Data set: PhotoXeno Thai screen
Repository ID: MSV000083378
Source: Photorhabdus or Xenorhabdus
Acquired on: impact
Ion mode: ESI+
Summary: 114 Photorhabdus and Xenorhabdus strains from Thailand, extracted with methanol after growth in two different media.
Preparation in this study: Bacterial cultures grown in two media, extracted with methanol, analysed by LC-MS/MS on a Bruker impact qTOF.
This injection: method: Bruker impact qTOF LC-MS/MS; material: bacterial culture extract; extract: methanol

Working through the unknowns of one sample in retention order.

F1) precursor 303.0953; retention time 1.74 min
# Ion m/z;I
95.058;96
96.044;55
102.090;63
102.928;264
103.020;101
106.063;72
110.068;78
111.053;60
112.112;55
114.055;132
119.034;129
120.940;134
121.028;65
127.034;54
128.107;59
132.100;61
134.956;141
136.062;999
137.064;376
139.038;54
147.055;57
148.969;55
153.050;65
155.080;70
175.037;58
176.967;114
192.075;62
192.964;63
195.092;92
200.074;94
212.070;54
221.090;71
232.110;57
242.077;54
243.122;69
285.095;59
Tentative composition C10H16ClN6O3+.
Assigned peaks: m/z 242.077 C9H13ClN5O+; m/z 221.090 C6H14ClN6O+; m/z 212.070 C8H11ClN5+; m/z 192.075 C9H10N3O2+; m/z 175.037 C5H8ClN4O+; m/z 132.100 C6H14NO2+; m/z 128.107 C7H14NO+; m/z 114.055 C5H8NO2+; m/z 112.112 C7H14N+; m/z 106.063 C7H8N+; m/z 102.090 C5H12NO+; m/z 96.044 C5H6NO+; m/z 95.058 C5H7N2+

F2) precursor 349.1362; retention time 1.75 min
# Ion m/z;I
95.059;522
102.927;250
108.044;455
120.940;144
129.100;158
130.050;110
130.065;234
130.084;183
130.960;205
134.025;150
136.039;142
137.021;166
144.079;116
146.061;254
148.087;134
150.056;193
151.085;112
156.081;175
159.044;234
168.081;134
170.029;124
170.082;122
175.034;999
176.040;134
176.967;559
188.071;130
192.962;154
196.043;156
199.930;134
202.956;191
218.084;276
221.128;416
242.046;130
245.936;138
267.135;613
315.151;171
Tentatively 1-beta-D-Glucopyranosyl-L-tryptophan, NC(Cc1cn(C2OC(CO)C(O)C(O)C2O)c2ccccc12)C(=O)O or a related isomer (C17H22N2O7, [M+H-H2O]+). This ion alone may not settle the call.
Assigned peaks: m/z 267.135 C13H19N2O4+; m/z 221.128 C12H17N2O2+; m/z 188.071 C11H10NO2+; m/z 175.034 C5H7N2O5+; m/z 170.082 C8H12NO3+; m/z 168.081 C12H10N+; m/z 159.044 C10H7O2+; m/z 156.081 C11H10N+; m/z 151.085 C8H11N2O+; m/z 146.061 C9H8NO+; m/z 144.079 C10H10N+; m/z 137.021 C7H5O3+; m/z 136.039 C7H6NO2+; m/z 130.084 C6H12NO2+; m/z 130.065 C9H8N+; m/z 130.050 C5H8NO3+; m/z 129.100 C6H13N2O+; m/z 108.044 C6H6NO+; m/z 95.059 C5H7N2+

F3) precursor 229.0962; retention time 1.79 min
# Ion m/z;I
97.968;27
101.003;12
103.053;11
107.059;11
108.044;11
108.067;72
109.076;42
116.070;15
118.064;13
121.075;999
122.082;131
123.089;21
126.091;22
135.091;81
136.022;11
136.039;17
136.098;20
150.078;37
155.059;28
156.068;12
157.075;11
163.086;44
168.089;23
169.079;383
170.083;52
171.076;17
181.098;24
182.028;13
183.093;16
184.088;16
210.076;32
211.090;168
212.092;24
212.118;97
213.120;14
Tentative composition C13H13N2O2+.
Assigned peaks: m/z 163.086 C9H11N2O+; m/z 121.075 C7H9N2+; m/z 109.076 C6H9N2+

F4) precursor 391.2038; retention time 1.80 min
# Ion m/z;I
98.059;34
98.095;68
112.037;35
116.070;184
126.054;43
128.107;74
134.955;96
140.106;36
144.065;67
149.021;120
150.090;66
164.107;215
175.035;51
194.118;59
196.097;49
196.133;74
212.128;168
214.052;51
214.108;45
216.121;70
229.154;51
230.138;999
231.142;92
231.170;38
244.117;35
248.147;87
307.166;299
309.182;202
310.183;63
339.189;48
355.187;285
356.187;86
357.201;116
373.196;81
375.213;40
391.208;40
Ion C17H31N2O8+, likely [M+H]+ of C17H30N2O8; structure open. Class: Carboxylic acids and derivatives.
Assigned peaks: m/z 391.208 C17H31N2O8+ precursor; m/z 373.196 C17H29N2O7+; m/z 355.187 C17H27N2O6+; m/z 309.182 C16H25N2O4+; m/z 307.166 C16H23N2O4+; m/z 248.147 C11H22NO5+; m/z 230.138 C11H20NO4+; m/z 229.154 C11H21N2O3+; m/z 216.121 C10H18NO4+; m/z 214.108 C10H16NO4+; m/z 212.128 C11H18NO3+; m/z 196.133 C11H18NO2+; m/z 196.097 C10H14NO3+; m/z 194.118 C11H16NO2+; m/z 175.035 C5H7N2O5+; m/z 164.107 C10H14NO+; m/z 150.090 C9H12NO+; m/z 149.021 C8H5O3+; m/z 144.065 C6H10NO3+; m/z 128.107 C7H14NO+; m/z 126.054 C6H8NO2+; m/z 116.070 C5H10NO2+; m/z 98.095 C6H12N+
Chance of each structure for C17H30N2O8 [M+H]+: CC(C)CC(NCC(=O)C(O)C(O)C(O)CO)C(=O)N1CCCC1C(=O)O (in silico) (0.17); CCC(C)C(NCC(=O)C(O)C(O)C(O)CO)C(=O)N1CCCC1C(=O)O (in silico) (0.03); not listed (0.80)

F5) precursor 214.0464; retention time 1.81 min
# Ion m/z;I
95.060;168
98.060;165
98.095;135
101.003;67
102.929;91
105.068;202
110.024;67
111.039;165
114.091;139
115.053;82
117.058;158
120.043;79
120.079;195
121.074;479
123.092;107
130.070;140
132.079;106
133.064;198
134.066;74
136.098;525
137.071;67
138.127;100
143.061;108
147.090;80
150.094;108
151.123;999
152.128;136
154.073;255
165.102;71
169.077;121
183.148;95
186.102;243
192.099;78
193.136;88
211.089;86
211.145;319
Tentative composition C10H9NNaO3+. This ion alone may not settle the call. Some main peaks are unassigned, so the spectrum may be mixed.

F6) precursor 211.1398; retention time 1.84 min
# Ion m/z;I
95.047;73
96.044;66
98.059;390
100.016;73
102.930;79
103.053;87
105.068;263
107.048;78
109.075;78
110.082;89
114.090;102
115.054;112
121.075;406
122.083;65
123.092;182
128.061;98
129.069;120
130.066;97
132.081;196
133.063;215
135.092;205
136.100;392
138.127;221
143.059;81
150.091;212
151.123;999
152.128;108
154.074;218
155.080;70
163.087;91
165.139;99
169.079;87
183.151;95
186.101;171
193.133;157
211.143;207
Ion C11H19N2O2+, likely [M+H]+ of C11H18N2O2; structure open.
Assigned peaks: m/z 211.143 C11H19N2O2+ precursor; m/z 193.133 C11H17N2O+; m/z 165.139 C10H17N2+; m/z 163.087 C9H11N2O+; m/z 155.080 C7H11N2O2+; m/z 151.123 C9H15N2+; m/z 150.091 C9H12NO+; m/z 138.127 C9H16N+; m/z 135.092 C8H11N2+; m/z 133.063 C9H9O+; m/z 132.081 C9H10N+; m/z 130.066 C9H8N+; m/z 129.069 C10H9+; m/z 123.092 C7H11N2+; m/z 121.075 C7H9N2+; m/z 115.054 C9H7+; m/z 114.090 C6H12NO+; m/z 109.075 C6H9N2+; m/z 107.048 C7H7O+; m/z 105.068 C8H9+; m/z 103.053 C8H7+; m/z 98.059 C5H8NO+; m/z 96.044 C5H6NO+; m/z 95.047 C6H7O+

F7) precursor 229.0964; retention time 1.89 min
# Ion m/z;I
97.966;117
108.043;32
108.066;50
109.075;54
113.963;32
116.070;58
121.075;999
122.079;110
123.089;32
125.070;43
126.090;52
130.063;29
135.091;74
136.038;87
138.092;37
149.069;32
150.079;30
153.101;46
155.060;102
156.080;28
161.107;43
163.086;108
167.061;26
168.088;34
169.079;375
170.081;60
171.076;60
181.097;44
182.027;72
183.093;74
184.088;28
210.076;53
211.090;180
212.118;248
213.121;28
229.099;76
Tentative composition C13H13N2O2+.
Assigned peaks: m/z 163.086 C9H11N2O+; m/z 155.060 C10H7N2+; m/z 136.038 C7H6NO2+; m/z 125.070 C6H9N2O+; m/z 121.075 C7H9N2+; m/z 109.075 C6H9N2+

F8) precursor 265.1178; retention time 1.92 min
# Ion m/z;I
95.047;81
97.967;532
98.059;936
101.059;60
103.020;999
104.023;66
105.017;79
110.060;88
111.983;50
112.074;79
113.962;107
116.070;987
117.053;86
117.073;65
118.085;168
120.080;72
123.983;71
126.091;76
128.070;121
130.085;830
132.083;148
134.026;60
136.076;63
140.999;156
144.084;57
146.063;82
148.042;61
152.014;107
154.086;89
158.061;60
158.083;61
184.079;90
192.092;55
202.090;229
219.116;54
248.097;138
Tentative composition C10H21N2O4S+. This scan alone may not settle the call.
Assigned peaks: m/z 219.116 C9H19N2O2S+; m/z 202.090 C9H16NO2S+; m/z 184.079 C9H14NOS+; m/z 158.061 C7H12NOS+; m/z 154.086 C8H12NO2+; m/z 152.014 C7H6NOS+; m/z 148.042 C5H10NO2S+; m/z 146.063 C6H12NOS+; m/z 144.084 C7H14NS+; m/z 140.999 C6H5O2S+; m/z 136.076 C8H10NO+; m/z 134.026 C4H8NO2S+; m/z 132.083 C6H14NS+; m/z 130.085 C6H12NO2+; m/z 128.070 C6H10NO2+; m/z 126.091 C7H12NO+; m/z 120.080 C8H10N+; m/z 118.085 C5H12NO2+; m/z 117.053 C5H9O3+; m/z 116.070 C5H10NO2+; m/z 113.962 C3NO2S+; m/z 112.074 C6H10NO+; m/z 111.983 C4H2NOS+; m/z 110.060 C6H8NO+; m/z 105.017 C3H5O4+; m/z 103.020 C4H7OS+; m/z 101.059 C5H9O2+; m/z 98.059 C5H8NO+; m/z 97.967 C3NOS+; m/z 95.047 C6H7O+

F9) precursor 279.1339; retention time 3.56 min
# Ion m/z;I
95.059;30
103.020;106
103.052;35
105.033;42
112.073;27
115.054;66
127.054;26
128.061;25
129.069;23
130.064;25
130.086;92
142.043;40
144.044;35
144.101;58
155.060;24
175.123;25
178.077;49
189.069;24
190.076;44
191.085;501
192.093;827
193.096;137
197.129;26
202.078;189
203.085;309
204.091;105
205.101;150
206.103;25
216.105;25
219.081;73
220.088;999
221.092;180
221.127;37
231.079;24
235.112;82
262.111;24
Candidate ion formulas, none certain: C11H23N2O4S+ 0.44.

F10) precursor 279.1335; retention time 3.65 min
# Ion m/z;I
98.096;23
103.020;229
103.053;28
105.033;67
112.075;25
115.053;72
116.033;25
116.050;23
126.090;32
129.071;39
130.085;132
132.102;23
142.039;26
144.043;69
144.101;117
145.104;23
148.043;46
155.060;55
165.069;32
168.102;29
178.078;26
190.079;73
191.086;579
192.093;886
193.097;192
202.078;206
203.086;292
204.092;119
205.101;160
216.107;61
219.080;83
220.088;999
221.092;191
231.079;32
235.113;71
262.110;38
Candidate ion formulas, none certain: C11H23N2O4S+ 0.35.

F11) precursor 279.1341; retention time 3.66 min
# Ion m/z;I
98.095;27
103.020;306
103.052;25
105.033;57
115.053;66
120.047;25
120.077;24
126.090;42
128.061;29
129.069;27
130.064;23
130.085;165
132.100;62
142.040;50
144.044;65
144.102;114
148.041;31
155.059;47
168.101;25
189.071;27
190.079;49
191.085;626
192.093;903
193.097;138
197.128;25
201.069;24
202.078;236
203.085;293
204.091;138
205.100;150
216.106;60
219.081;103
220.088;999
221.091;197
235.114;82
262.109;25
Candidate ion formulas, none certain: C11H23N2O4S+ 0.25.

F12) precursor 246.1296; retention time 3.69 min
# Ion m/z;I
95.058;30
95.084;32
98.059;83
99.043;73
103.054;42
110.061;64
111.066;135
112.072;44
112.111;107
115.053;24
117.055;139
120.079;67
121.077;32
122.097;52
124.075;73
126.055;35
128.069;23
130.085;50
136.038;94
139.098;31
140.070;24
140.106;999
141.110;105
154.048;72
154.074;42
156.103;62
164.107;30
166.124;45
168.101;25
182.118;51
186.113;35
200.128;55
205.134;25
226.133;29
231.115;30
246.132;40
Tentative composition C11H20NO5+. The call may need more than this one scan.
Assigned peaks: m/z 246.132 C11H20NO5+ precursor; m/z 200.128 C10H18NO3+; m/z 182.118 C10H16NO2+; m/z 156.103 C8H14NO2+; m/z 140.106 C8H14NO+; m/z 130.085 C6H12NO2+; m/z 124.075 C7H10NO+; m/z 122.097 C8H12N+; m/z 120.079 C8H10N+; m/z 117.055 C5H9O3+; m/z 112.111 C7H14N+; m/z 110.061 C6H8NO+; m/z 103.054 C8H7+; m/z 99.043 C5H7O2+; m/z 98.059 C5H8NO+

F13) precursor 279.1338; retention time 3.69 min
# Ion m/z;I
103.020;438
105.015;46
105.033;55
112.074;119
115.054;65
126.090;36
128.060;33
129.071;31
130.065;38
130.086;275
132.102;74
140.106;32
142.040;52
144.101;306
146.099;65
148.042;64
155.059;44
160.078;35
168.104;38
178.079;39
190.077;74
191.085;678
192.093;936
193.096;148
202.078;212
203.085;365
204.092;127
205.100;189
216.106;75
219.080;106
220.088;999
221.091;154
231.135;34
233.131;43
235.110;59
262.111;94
Candidate ion formulas, none certain: C11H23N2O4S+ 0.49.

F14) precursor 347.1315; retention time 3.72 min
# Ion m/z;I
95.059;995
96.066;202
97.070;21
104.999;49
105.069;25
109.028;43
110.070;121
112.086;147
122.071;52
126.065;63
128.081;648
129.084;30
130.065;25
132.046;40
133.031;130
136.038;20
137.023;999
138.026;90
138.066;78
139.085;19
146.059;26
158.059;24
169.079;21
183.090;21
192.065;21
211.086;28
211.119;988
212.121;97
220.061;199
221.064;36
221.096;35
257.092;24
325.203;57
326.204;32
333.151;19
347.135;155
Ion C16H19N4O5+, likely [M+H]+ of C16H18N4O5; structure open. Class: Carboxylic acids and derivatives.
Assigned peaks: m/z 347.135 C16H19N4O5+ precursor; m/z 220.061 C11H10NO4+; m/z 211.119 C9H15N4O2+; m/z 138.066 C6H8N3O+; m/z 137.023 C7H5O3+; m/z 128.081 C5H10N3O+; m/z 126.065 C5H8N3O+; m/z 122.071 C6H8N3+; m/z 112.086 C5H10N3+; m/z 110.070 C5H8N3+; m/z 109.028 C6H5O2+; m/z 95.059 C5H7N2+
Chance of each structure for C16H18N4O5 [M+H]+: CC1OC(c2cccc(O)c2O)=NC1C(=O)N(O)CCc1c[nH]cn1 (0.30); OPV, CC1ON(CCc2cnc[nH]2)C(=O)C1NC(=O)c1cccc(O)c1O (0.23); not listed (0.47)

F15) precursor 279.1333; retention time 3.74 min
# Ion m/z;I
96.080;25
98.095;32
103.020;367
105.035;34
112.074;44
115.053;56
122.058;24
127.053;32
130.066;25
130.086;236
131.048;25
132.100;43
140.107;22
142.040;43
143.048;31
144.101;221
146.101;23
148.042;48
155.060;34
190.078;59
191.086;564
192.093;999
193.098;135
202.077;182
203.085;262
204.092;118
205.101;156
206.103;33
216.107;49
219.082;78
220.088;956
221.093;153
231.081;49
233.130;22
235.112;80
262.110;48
Candidate ion formulas, none certain: C11H23N2O4S+ 0.34.

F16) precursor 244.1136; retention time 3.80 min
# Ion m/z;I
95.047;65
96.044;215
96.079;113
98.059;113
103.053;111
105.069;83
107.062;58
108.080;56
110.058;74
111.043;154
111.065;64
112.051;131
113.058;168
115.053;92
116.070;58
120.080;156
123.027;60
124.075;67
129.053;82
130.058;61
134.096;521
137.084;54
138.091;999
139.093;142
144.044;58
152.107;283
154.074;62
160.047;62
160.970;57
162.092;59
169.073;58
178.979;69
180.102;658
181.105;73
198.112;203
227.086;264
Tentative composition C11H18NO5+. The call may need more than this one scan.
Assigned peaks: m/z 198.112 C10H16NO3+; m/z 180.102 C10H14NO2+; m/z 152.107 C9H14NO+; m/z 144.044 C9H6NO+; m/z 138.091 C8H12NO+; m/z 134.096 C9H12N+; m/z 129.053 C6H9O3+; m/z 124.075 C7H10NO+; m/z 123.027 C3H7O5+; m/z 120.080 C8H10N+; m/z 116.070 C5H10NO2+; m/z 115.053 C9H7+; m/z 113.058 C6H9O2+; m/z 111.043 C6H7O2+; m/z 110.058 C6H8NO+; m/z 108.080 C7H10N+; m/z 105.069 C8H9+; m/z 103.053 C8H7+; m/z 98.059 C5H8NO+; m/z 96.079 C6H10N+; m/z 96.044 C5H6NO+; m/z 95.047 C6H7O+
